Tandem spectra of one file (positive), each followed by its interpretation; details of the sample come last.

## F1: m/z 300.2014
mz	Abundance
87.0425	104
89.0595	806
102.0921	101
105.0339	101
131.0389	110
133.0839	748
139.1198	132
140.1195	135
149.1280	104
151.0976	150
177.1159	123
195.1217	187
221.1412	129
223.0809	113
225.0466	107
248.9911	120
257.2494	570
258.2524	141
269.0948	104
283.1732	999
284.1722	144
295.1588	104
Tentative composition C12H30NO7+. This scan alone may not settle the call. Some main peaks are unassigned, so the spectrum may be mixed. It comes off at 141 s.

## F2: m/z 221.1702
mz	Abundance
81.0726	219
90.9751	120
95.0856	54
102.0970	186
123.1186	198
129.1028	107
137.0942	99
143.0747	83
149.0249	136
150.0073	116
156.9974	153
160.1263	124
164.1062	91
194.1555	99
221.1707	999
No annotation. It comes off at 143 s.

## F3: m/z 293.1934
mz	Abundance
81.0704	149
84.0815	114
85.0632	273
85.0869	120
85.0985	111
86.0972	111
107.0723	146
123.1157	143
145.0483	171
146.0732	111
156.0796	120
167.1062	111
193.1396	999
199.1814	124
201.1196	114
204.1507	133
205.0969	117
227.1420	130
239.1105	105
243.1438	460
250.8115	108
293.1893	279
By mass alone: 86.0972 C5H12N+, 84.0815 C5H10N+, 81.0704 C6H9+. It comes off at 143 s.

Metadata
Instrument: maXis
Sample: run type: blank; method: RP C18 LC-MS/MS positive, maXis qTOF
Title: AMG 500 antibiotics 09222016
